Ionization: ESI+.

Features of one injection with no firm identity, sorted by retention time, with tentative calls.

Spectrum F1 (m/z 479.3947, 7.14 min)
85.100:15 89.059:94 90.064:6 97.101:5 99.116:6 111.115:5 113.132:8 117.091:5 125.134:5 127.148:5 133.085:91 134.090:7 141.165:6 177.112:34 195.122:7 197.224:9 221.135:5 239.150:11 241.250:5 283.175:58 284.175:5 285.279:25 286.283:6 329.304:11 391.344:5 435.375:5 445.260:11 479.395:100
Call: Ion C26H55O7+, likely [M+H]+ of C26H54O7; structure open. Likely class: Organooxygen compounds. Estimated probability 0.99.
Annotated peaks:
- m/z 85.100 C6H13+
- m/z 97.101 C7H13+
- m/z 99.116 C7H15+
- m/z 113.132 C8H17+
- m/z 117.091 C6H13O2+
- m/z 127.148 C9H19+
- m/z 195.122 C8H19O5+
- m/z 283.175 C12H27O7+
- m/z 285.279 C18H37O2+
- m/z 329.304 C20H41O3+
- m/z 479.395 C26H55O7+ (precursor)
Chance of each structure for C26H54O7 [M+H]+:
- 3,6,9,12,15,18-Hexaoxadotriacontan-1-ol, CCCCCCCCCCCCCCOCCOCCOCCOCCOCCOCCO: 47%
- other: 53%

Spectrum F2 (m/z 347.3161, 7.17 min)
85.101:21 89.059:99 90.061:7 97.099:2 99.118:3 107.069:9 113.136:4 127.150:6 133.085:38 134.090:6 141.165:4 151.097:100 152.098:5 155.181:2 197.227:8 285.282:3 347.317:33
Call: Ion C20H43O4+, likely [M+H]+ of C20H42O4; structure open. A better scan would help confirm this. Estimated probability 0.88.
Annotated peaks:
- m/z 85.101 C6H13+
- m/z 151.097 C6H15O4+
- m/z 197.227 C14H29+
- m/z 347.317 C20H43O4+ (precursor)
Chance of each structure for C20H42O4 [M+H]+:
- 2-[2-(2-tetradecoxyethoxy)ethoxy]ethanol, CCCCCCCCCCCCCCOCCOCCOCCO: 35%
- 2-[2-(2-tetradecan-5-yloxyethoxy)ethoxy]ethanol, CCCCCCCCCC(CCCC)OCCOCCOCCO: 3%
- other: 62%

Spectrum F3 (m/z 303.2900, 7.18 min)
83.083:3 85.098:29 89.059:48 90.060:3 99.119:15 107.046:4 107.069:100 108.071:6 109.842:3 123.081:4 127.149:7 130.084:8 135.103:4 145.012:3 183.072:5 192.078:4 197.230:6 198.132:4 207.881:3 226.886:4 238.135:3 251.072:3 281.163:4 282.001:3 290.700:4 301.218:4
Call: Best ion formula, uncertain: C18H39O3+. A better scan would help confirm this. Much of the strong signal is not assigned to this ion.

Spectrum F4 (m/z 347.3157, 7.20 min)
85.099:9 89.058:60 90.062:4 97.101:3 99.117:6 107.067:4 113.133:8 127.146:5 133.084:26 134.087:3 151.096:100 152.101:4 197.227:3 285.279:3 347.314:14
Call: Ion C20H43O4+, likely [M+H]+ of C20H42O4; structure open. A better scan would help confirm this. Estimated probability 0.78.
Annotated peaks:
- m/z 99.117 C7H15+
- m/z 113.133 C8H17+
- m/z 151.096 C6H15O4+
- m/z 347.314 C20H43O4+ (precursor)
Chance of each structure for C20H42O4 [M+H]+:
- 2-[2-(2-tetradecoxyethoxy)ethoxy]ethanol, CCCCCCCCCCCCCCOCCOCCOCCO: 35%
- 1-[2-[2-(2-hexoxyethoxy)ethoxy]ethoxy]octane, CCCCCCCCOCCOCCOCCOCCCCCC: 3%
- other: 62%

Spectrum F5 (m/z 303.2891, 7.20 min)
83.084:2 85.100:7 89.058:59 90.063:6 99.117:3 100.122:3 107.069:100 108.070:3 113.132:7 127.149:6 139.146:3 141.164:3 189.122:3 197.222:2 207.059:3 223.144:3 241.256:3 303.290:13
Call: Best ion formula, uncertain: C18H39O3+. A better scan would help confirm this. Estimated probability 0.77.
Annotated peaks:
- m/z 85.100 C6H13+
- m/z 107.069 C4H11O3+
- m/z 113.132 C8H17+
- m/z 127.149 C9H19+
- m/z 303.290 C18H39O3+ (precursor)
Chance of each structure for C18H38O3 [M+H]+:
- 2-(2-tetradecoxyethoxy)ethanol, CCCCCCCCCCCCCCOCCOCCO: 10%
- 2-methoxy-3-tetradecoxypropan-1-ol, CCCCCCCCCCCCCCOCC(CO)OC: 6%
- 2-(2-tetradecan-4-yloxyethoxy)ethanol, CCCCCCCCCCC(CCC)OCCOCCO: 5%
- 2-(2-tetradecan-7-yloxyethoxy)ethanol, CCCCCCCC(CCCCCC)OCCOCCO: 3%
- 2-[2-(8-ethyldodecan-6-yloxy)ethoxy]ethanol, CCCCCC(CC(CC)CCCC)OCCOCCO: 3%
- other: 73%

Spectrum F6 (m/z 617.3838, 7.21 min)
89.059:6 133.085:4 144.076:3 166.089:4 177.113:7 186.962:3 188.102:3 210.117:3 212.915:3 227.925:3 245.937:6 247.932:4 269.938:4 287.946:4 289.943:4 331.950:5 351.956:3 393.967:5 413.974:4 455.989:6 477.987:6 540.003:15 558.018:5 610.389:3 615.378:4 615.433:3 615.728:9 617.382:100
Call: By mass alone: 144.076 C5H10N3O2+, 89.059 C4H9O2+. No formula scored well. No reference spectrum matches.

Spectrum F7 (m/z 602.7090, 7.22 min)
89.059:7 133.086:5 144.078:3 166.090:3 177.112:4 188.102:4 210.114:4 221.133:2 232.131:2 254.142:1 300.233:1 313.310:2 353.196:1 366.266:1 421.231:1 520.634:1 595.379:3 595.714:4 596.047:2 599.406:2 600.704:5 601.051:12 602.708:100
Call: By mass alone: 133.086 C6H13O3+, 89.059 C4H9O2+. No formula scored well. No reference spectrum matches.

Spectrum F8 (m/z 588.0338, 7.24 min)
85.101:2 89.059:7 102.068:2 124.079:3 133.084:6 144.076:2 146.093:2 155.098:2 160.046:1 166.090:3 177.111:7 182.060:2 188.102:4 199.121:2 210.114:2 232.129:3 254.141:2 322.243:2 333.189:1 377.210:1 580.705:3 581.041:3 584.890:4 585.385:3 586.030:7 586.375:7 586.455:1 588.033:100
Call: By mass alone: 144.076 C5H10N3O2+, 89.059 C4H9O2+, 85.101 C6H13+. No formula scored well. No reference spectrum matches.

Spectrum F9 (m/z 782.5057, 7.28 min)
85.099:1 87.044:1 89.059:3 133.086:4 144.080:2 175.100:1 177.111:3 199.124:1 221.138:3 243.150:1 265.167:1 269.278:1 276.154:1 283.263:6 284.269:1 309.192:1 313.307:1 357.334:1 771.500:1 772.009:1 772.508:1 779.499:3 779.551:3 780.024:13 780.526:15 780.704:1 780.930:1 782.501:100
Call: By mass alone: 133.086 C6H13O3+, 89.059 C4H9O2+. No formula scored well. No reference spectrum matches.

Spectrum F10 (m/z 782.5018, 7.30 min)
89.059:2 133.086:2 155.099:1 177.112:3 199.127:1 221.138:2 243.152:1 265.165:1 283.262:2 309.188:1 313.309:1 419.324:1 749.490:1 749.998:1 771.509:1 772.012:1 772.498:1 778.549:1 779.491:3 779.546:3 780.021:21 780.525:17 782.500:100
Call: By mass alone: 133.086 C6H13O3+, 89.059 C4H9O2+. No formula scored well. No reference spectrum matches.

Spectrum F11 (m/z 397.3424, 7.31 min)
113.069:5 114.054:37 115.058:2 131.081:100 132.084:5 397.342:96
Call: Ion C23H45N2O3+, likely [M+H]+ of C23H44N2O3; structure open. Estimated probability 0.79.
Annotated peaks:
- m/z 114.054 C5H8NO2+
- m/z 131.081 C5H11N2O2+
- m/z 397.342 C23H45N2O3+ (precursor)
Chance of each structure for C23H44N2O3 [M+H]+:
- CCCCCCCCCCCCCCCCCC(=O)NCCN1CCOC1=O (in silico): 16%
- other: 84%

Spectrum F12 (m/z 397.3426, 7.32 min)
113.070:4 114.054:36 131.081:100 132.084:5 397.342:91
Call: Ion C23H45N2O3+, likely [M+H]+ of C23H44N2O3; structure open. Estimated probability 0.79.
Annotated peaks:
- m/z 113.070 C5H9N2O+
- m/z 114.054 C5H8NO2+
- m/z 131.081 C5H11N2O2+
- m/z 397.342 C23H45N2O3+ (precursor)
Chance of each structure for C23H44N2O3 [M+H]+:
- CCCCCCCCCCCCCCCCCC(=O)NCCN1CCOC1=O (in silico): 16%
- other: 84%

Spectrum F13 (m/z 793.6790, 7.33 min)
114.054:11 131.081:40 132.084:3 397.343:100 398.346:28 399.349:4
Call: Best ion formula, uncertain: C46H89N4O6+. Another ion of the same compound would help confirm this. Estimated probability 0.61.
Annotated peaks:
- m/z 114.054 C5H8NO2+
- m/z 131.081 C5H11N2O2+
- m/z 397.343 C23H45N2O3+

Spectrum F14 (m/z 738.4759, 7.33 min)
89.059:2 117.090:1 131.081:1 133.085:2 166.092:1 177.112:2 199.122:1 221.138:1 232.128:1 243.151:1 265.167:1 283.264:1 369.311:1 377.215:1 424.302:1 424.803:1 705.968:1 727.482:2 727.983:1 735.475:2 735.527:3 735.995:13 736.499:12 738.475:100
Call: By mass alone: 131.081 C5H11N2O2+, 89.059 C4H9O2+. No formula scored well. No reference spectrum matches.

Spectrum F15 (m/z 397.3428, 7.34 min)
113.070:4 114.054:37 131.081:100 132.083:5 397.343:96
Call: Ion C23H45N2O3+, likely [M+H]+ of C23H44N2O3; structure open. Estimated probability 0.79.
Annotated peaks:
- m/z 113.070 C5H9N2O+
- m/z 114.054 C5H8NO2+
- m/z 131.081 C5H11N2O2+
- m/z 397.343 C23H45N2O3+ (precursor)
Chance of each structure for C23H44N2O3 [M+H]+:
- CCCCCCCCCCCCCCCCCC(=O)NCCN1CCOC1=O (in silico): 16%
- other: 84%

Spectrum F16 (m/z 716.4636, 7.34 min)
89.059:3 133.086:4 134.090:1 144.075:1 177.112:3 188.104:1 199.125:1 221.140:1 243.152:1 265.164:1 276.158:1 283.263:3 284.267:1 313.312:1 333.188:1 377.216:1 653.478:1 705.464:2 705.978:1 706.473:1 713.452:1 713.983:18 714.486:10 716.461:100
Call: Best ion formula, uncertain: C34H70NO12S+. A better scan would help confirm this.

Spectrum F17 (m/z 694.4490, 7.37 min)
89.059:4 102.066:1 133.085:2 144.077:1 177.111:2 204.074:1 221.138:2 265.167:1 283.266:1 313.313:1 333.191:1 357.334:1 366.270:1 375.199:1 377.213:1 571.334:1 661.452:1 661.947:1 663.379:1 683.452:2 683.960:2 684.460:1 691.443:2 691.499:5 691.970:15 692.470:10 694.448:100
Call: By mass alone: 144.077 C5H10N3O2+, 89.059 C4H9O2+. No formula scored well. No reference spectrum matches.

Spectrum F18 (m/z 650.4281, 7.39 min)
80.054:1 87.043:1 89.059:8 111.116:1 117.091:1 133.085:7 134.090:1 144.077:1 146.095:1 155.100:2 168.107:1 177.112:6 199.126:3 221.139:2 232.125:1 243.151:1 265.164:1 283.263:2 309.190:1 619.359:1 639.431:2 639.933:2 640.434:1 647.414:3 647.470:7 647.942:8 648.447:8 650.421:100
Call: By mass alone: 117.091 C6H13O2+, 111.116 C8H15+, 89.059 C4H9O2+, 87.043 C4H7O2+. No formula scored well. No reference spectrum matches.

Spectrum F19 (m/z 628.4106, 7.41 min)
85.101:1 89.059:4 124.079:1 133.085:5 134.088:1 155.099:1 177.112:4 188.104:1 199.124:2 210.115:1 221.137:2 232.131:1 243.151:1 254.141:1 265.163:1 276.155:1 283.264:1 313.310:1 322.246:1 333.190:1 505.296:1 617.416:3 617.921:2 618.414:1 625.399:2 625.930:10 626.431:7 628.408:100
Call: Best ion formula, uncertain: C30H62NO10S+. A better scan would help confirm this.
